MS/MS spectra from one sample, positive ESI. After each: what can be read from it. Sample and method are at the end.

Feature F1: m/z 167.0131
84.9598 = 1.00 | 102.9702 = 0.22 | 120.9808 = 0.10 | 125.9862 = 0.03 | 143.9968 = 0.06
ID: Likely inorganic or metal-containing ion. (p = 0.80). It comes off at 3.9 min.

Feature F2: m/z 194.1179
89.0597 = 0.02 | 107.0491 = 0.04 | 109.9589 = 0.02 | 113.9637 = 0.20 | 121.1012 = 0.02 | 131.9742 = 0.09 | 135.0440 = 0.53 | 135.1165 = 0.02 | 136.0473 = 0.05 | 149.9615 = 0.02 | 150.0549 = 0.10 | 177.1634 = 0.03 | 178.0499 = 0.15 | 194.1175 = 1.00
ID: C11H16NO2+; most likely C11H15NO2 as [M+H]+. No structure assigned. (p = 0.73). It comes off at 3.9 min.
Annotated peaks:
  107.0491 = C7H7O+
  135.0440 = C8H7O2+
  150.0549 = C8H8NO2+
  194.1175 = C11H16NO2+ precursor

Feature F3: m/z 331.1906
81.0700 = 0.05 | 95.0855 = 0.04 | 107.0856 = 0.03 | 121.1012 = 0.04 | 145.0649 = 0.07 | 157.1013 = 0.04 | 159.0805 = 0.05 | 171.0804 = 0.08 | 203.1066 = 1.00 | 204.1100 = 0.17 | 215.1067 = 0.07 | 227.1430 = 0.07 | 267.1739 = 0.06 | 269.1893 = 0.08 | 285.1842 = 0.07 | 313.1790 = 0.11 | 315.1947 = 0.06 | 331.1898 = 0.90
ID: [M+H]+ of C20H26O4; best candidate, uncertain: 15-Hydroxy-7-oxodehydroabietic acid, CC(C)(O)c1ccc2c(c1)C(=O)CC1C(C)(C(=O)O)CCCC21C. Likely class: Prenol lipids. (p = 0.61). It comes off at 4.0 min.
Chance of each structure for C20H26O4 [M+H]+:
  0.61 15-Hydroxy-7-oxodehydroabietic acid, CC(C)(O)c1ccc2c(c1)C(=O)CC1C(C)(C(=O)O)CCCC21C
  0.39 something else
Annotated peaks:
  81.0700 = C6H9+
  95.0855 = C7H11+
  145.0649 = C10H9O+
  159.0805 = C11H11O+
  171.0804 = C12H11O+
  203.1066 = C13H15O2+
  215.1067 = C14H15O2+
  227.1430 = C16H19O+
  267.1739 = C19H23O+
  269.1893 = C19H25O+
  285.1842 = C19H25O2+
  313.1790 = C20H25O3+
  331.1898 = C20H27O4+ precursor

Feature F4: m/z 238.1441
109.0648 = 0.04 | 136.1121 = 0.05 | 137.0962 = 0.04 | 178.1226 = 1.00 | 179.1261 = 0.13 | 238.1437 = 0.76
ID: C13H20NO3+; most likely C13H19NO3 as [M+H]+. No structure assigned. (p = 0.85). It comes off at 4.0 min.
Annotated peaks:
  109.0648 = C7H9O+
  136.1121 = C9H14N+
  178.1226 = C11H16NO+
  238.1437 = C13H20NO3+ precursor

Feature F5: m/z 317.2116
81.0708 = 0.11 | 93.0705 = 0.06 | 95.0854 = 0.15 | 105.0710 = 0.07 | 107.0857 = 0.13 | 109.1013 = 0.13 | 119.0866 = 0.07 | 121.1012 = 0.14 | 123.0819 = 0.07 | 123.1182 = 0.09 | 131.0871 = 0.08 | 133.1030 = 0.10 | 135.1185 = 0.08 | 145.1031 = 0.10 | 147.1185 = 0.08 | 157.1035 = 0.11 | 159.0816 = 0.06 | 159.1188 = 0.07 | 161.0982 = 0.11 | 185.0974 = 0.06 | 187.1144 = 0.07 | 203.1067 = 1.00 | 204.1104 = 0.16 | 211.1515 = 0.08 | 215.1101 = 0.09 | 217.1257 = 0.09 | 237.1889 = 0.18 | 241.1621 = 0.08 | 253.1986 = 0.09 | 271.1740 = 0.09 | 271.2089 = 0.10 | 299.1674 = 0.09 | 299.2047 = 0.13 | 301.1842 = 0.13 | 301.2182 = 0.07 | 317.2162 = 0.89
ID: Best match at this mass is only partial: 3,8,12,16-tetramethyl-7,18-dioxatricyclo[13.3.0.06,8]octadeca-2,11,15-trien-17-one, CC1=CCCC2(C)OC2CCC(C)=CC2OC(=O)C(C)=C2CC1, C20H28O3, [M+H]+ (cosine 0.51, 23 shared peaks). Low-mass fragments fit 123.1182 C9H15+, 121.1012 C9H13+, 119.0866 C9H11+, 109.1013 C8H13+, 107.0857 C8H11+, 105.0710 C8H9+, 95.0854 C7H11+, 93.0705 C7H9+, 81.0708 C6H9+. It comes off at 4.0 min.

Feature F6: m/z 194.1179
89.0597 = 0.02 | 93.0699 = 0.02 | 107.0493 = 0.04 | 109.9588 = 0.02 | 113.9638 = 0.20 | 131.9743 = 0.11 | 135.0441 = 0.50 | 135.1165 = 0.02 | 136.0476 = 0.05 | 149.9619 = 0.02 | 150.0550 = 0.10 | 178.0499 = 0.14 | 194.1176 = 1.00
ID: C11H16NO2+; most likely C11H15NO2 as [M+H]+. No structure assigned. (p = 0.73). It comes off at 4.0 min.
Annotated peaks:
  107.0493 = C7H7O+
  135.0441 = C8H7O2+
  150.0550 = C8H8NO2+
  194.1176 = C11H16NO2+ precursor

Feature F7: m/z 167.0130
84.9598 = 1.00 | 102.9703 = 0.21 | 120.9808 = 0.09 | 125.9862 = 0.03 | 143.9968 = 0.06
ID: Likely inorganic or metal-containing ion. (p = 0.80). It comes off at 4.1 min.

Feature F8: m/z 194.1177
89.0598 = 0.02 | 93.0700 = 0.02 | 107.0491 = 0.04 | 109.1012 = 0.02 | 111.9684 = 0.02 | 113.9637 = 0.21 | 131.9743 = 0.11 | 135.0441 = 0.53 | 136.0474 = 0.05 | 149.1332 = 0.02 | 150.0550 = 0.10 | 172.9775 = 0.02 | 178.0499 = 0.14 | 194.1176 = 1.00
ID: C11H16NO2+; most likely C11H15NO2 as [M+H]+. No structure assigned. (p = 0.73). It comes off at 4.1 min.
Annotated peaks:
  107.0491 = C7H7O+
  109.1012 = C8H13+
  135.0441 = C8H7O2+
  150.0550 = C8H8NO2+
  194.1176 = C11H16NO2+ precursor

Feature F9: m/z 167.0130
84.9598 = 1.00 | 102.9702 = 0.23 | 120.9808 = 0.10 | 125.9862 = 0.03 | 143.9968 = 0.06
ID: Likely inorganic or metal-containing ion. (p = 0.80). It comes off at 4.2 min.

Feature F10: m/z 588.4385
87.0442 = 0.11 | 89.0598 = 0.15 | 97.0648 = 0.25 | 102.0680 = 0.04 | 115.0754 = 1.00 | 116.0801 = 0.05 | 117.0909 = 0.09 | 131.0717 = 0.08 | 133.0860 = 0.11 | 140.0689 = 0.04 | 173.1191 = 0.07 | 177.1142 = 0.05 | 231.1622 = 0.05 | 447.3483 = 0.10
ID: Low-mass fragments fit 89.0598 C4H9O2+, 87.0442 C4H7O2+. It comes off at 4.2 min.

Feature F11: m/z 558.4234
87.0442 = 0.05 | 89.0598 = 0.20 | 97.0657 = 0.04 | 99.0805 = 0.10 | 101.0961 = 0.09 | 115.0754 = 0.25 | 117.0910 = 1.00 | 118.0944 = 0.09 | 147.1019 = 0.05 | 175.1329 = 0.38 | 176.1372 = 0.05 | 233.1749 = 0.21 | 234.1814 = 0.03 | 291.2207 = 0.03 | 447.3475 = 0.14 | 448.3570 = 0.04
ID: [M+NH4]+ of C27H56O10; best candidate, uncertain: PPG (9), CC(O)COC(C)COC(C)COC(C)COC(C)COC(C)COC(C)COC(C)COC(C)CO. (p = 0.65). It comes off at 4.2 min.
Chance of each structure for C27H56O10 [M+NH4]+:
  0.65 PPG (9), CC(O)COC(C)COC(C)COC(C)COC(C)COC(C)COC(C)COC(C)COC(C)CO
  0.35 something else
Annotated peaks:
  87.0442 = C4H7O2+
  89.0598 = C4H9O2+
  99.0805 = C6H11O+
  101.0961 = C6H13O+
  115.0754 = C6H11O2+
  117.0910 = C6H13O2+
  147.1019 = C7H15O3+
  175.1329 = C9H19O3+
  233.1749 = C12H25O4+

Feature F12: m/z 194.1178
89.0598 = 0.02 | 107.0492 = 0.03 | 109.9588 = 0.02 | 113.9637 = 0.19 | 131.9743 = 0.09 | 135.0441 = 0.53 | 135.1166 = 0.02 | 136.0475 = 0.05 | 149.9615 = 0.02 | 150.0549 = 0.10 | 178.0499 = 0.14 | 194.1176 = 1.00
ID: C11H16NO2+; most likely C11H15NO2 as [M+H]+. No structure assigned. (p = 0.73). It comes off at 4.2 min.
Annotated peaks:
  107.0492 = C7H7O+
  135.0441 = C8H7O2+
  150.0549 = C8H8NO2+
  194.1176 = C11H16NO2+ precursor

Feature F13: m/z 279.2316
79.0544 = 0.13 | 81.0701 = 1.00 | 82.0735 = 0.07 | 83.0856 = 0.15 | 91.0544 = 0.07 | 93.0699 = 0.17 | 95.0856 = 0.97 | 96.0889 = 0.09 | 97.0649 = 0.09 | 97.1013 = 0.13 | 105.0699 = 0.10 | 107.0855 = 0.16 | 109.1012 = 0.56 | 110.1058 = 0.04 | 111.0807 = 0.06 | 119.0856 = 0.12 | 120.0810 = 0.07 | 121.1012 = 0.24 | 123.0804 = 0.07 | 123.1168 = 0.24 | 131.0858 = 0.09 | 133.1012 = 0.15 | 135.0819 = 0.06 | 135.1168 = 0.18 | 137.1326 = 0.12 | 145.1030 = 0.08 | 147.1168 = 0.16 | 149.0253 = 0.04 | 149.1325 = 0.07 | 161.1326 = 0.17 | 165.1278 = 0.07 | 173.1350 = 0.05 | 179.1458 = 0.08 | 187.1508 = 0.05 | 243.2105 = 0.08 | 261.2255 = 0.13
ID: Probably FA 18:3, C18H30O2, as [M+H]+. (p = 0.82). It comes off at 4.3 min.
Annotated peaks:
  79.0544 = C6H7+
  81.0701 = C6H9+
  83.0856 = C6H11+
  91.0544 = C7H7+
  93.0699 = C7H9+
  95.0856 = C7H11+
  97.0649 = C6H9O+
  97.1013 = C7H13+
  105.0699 = C8H9+
  107.0855 = C8H11+
  109.1012 = C8H13+
  111.0807 = C7H11O+
  119.0856 = C9H11+
  121.1012 = C9H13+
  123.0804 = C8H11O+
  123.1168 = C9H15+
  131.0858 = C10H11+
  133.1012 = C10H13+
  135.1168 = C10H15+
  137.1326 = C10H17+
  147.1168 = C11H15+
  149.1325 = C11H17+
  161.1326 = C12H17+
  165.1278 = C11H17O+
  243.2105 = C18H27+

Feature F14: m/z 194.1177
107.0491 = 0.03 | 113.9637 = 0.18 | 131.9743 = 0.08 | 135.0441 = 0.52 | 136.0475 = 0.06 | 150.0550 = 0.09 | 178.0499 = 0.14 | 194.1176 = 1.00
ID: C11H16NO2+; most likely C11H15NO2 as [M+H]+. No structure assigned. (p = 0.73). It comes off at 4.3 min.
Annotated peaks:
  107.0491 = C7H7O+
  135.0441 = C8H7O2+
  150.0550 = C8H8NO2+
  194.1176 = C11H16NO2+ precursor

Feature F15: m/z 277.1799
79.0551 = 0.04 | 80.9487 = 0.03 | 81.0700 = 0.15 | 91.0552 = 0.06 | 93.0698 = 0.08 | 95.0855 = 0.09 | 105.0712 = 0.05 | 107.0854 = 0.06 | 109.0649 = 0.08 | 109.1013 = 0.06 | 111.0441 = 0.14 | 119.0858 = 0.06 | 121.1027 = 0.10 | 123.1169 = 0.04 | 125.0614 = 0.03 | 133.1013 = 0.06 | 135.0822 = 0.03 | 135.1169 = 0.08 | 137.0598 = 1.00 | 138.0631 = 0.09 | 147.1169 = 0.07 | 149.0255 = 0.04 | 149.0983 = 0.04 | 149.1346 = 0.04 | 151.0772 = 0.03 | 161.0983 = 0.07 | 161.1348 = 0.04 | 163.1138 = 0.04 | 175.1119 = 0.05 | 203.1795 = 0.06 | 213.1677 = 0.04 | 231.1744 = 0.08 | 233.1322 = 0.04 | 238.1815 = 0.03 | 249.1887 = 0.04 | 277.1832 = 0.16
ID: The ion is C17H25O3+. A better scan would help confirm this. (p = 0.95). It comes off at 4.4 min.
Chance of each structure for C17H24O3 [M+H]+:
  0.10 Onchidal, C=C1CCCC(C)(C)C1CC=C(C=O)C=COC(C)=O
  0.04 (3-formyl-7,11-dimethyldodeca-1,3,6,10-tetraenyl) acetate, CC(=O)OC=CC(C=O)=CCC=C(C)CCC=C(C)C
  0.03 CC(=O)OC=CC(C=O)=CCC1C(C)=CCCC1(C)C
  0.83 something else
Annotated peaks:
  81.0700 = C6H9+
  91.0552 = C7H7+
  93.0698 = C7H9+
  95.0855 = C7H11+
  105.0712 = C8H9+
  107.0854 = C8H11+
  109.0649 = C7H9O+
  109.1013 = C8H13+
  111.0441 = C6H7O2+
  119.0858 = C9H11+
  123.1169 = C9H15+
  133.1013 = C10H13+
  135.1169 = C10H15+
  137.0598 = C8H9O2+
  147.1169 = C11H15+
  175.1119 = C12H15O+
  203.1795 = C15H23+
  231.1744 = C16H23O+

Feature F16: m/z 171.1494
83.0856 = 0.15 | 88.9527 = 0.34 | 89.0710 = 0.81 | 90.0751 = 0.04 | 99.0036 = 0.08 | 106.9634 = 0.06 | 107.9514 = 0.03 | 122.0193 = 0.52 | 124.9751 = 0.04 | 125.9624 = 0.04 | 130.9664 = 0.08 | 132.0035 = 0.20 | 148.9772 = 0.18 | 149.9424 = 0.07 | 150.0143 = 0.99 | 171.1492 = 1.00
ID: Tentative composition C9H19N2O+. The call may need more than this one scan. Much of the strong signal is not assigned to this ion. It comes off at 4.4 min.

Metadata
Species: Zea mays
Instrument: Q-Exactive
Preparation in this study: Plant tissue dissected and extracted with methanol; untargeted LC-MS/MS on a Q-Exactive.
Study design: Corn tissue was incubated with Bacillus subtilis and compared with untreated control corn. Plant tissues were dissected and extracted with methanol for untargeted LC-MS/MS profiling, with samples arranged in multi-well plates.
Material: corn plant tissue
Extract: methanol
Treatment: untreated control
Study: Corn-Bacillus Interaction V
Repository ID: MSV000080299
